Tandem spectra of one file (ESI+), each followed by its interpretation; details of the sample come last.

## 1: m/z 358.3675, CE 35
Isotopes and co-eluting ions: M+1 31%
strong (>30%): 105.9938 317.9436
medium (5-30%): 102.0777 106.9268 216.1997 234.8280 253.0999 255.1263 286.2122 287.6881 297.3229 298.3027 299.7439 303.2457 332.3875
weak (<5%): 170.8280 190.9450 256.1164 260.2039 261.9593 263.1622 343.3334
Ion formula probably C22H48NO2+. Some main peaks are unassigned, so the spectrum may be mixed. Retention 42.5 min.

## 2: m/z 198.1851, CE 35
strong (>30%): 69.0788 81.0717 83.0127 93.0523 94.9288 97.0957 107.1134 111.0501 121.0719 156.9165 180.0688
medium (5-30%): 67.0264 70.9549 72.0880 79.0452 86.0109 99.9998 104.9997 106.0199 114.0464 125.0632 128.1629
Ion formula probably C12H24NO+. Some main peaks are unassigned, so the spectrum may be mixed. The spectrum may be mixed. Retention 42.7 min.

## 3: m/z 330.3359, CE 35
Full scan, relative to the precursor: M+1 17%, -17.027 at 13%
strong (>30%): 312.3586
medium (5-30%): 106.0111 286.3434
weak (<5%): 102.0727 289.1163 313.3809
Ion formula probably C20H44NO2+. Some main peaks are unassigned, so the spectrum may be mixed. Retention 43.2 min.

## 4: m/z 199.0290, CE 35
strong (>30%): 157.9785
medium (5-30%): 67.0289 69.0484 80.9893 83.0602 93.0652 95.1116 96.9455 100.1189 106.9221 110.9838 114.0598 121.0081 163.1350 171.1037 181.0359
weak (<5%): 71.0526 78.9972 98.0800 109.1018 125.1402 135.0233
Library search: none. Formula: undetermined. Low-mass fragments fit 83.0602 C4H7N2+, 67.0289 C3H3N2+. Retention 43.0 min.

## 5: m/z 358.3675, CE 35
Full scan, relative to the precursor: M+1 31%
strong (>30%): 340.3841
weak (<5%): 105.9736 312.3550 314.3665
Ion formula probably C22H48NO2+. Some main peaks are unassigned, so the spectrum may be mixed. Retention 42.5 min.

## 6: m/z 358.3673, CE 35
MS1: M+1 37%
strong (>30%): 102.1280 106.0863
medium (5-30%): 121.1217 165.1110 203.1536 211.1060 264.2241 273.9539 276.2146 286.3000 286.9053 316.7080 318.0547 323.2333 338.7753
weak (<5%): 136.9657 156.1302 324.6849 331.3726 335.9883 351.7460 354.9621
Ion formula probably C22H48NO2+. Retention 42.6 min.
Annotated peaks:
106.0863: C4H12NO2+
102.1280: C6H16N+
Structure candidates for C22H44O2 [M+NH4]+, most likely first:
behenic-acid, CCCCCCCCCCCCCCCCCCCCCC(=O)O 9%
Butyl stearate, CCCCCCCCCCCCCCCCCC(=O)OCCCC 4%
other 87%

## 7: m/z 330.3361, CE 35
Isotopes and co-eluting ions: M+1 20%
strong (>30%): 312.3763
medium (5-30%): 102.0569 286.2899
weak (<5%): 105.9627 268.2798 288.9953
Ion formula probably C20H44NO2+. Some main peaks are unassigned, so the spectrum may be mixed. Retention 43.2 min.

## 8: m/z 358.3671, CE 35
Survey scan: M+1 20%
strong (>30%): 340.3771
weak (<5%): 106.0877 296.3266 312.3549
Ion formula probably C22H48NO2+. Some main peaks are unassigned, so the spectrum may be mixed. Retention 42.9 min.

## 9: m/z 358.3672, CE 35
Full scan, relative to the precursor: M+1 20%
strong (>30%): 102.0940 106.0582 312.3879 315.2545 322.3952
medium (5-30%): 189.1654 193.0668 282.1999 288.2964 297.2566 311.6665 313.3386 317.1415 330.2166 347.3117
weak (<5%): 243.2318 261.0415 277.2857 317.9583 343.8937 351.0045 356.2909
Ion formula probably C22H48NO2+. Some main peaks are unassigned, so the spectrum may be mixed. Retention 43.4 min.

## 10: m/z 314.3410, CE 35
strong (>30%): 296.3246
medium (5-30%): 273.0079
Ion formula probably C20H44NO+. Some main peaks are unassigned, so the spectrum may be mixed. Retention 43.3 min.

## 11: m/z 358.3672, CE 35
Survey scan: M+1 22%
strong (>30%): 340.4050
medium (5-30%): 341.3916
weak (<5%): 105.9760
Ion formula probably C22H48NO2+. Some main peaks are unassigned, so the spectrum may be mixed. Retention 43.3 min.

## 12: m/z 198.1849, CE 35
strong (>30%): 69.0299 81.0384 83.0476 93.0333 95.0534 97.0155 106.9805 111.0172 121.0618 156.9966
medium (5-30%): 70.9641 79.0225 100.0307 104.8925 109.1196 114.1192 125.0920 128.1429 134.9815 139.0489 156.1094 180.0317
Ion formula probably C12H24NO+. Some main peaks are unassigned, so the spectrum may be mixed. The spectrum may be mixed. Retention 42.7 min.

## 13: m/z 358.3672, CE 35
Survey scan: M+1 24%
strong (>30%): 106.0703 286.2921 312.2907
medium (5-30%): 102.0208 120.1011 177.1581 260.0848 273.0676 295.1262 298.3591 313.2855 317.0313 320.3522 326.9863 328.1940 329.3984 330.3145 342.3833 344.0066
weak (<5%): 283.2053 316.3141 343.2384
Ion formula probably C22H48NO2+. Some main peaks are unassigned, so the spectrum may be mixed. Retention 42.5 min.

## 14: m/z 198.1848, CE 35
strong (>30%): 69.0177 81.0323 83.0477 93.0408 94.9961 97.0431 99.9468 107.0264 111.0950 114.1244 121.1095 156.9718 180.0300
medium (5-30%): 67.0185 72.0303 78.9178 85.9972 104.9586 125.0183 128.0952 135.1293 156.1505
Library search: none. Formula: undetermined. The spectrum may be mixed. Retention 43.1 min.

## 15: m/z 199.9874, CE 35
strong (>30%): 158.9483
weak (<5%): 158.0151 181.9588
Likely inorganic or metal-containing ion. Retention 43.6 min.

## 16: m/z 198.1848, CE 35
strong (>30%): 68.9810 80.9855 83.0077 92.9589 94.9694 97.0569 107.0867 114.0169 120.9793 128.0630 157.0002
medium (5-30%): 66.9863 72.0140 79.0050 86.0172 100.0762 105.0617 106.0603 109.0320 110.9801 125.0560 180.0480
Ion formula probably C12H24NO+. Some main peaks are unassigned, so the spectrum may be mixed. Retention 43.6 min.

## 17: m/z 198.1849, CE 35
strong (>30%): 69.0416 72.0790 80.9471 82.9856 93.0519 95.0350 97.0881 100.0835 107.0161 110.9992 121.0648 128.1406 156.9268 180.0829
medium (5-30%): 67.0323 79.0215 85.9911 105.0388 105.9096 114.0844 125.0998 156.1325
Ion formula probably C12H24NO+. Some main peaks are unassigned, so the spectrum may be mixed. Retention 43.2 min.

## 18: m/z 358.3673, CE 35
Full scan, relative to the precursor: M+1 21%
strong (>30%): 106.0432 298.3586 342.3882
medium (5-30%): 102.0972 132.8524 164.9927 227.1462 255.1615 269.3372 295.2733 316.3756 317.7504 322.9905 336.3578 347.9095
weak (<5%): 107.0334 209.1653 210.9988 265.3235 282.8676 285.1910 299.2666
Ion formula probably C22H48NO2+. Some main peaks are unassigned, so the spectrum may be mixed. Retention 43.2 min.

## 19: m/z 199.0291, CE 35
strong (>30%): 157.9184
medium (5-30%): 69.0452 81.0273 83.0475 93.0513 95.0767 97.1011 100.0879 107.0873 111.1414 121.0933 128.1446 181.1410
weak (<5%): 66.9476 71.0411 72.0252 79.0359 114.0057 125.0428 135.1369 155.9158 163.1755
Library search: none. Formula: undetermined. Low-mass fragments fit 69.0452 C3H5N2+. Retention 42.5 min.

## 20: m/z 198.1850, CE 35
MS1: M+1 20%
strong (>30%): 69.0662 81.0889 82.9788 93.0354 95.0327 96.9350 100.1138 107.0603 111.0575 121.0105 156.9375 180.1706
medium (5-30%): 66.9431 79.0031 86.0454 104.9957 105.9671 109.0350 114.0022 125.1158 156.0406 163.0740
Ion formula probably C12H24NO+. Some main peaks are unassigned, so the spectrum may be mixed. Retention 43.6 min.

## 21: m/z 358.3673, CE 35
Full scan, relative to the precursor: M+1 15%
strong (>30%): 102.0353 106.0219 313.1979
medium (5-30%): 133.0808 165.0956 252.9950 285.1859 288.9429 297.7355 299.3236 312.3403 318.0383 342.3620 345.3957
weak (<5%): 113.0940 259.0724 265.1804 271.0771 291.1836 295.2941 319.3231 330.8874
Ion formula probably C22H48NO2+. Some main peaks are unassigned, so the spectrum may be mixed. Retention 43.2 min.

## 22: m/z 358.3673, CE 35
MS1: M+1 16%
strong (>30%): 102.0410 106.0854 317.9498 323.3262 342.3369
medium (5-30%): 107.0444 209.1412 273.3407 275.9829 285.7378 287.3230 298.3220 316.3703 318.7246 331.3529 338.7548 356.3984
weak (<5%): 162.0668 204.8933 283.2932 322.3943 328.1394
Ion formula probably C22H48NO2+. Retention 43.7 min.
Annotated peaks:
342.3369: C21H44NO2+
106.0854: C4H12NO2+

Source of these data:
MS platform: LTQ-FT (Thermo Fisher Scientific)
Sample metadata: blank injection
Dataset: LC-MS analysis of parsley
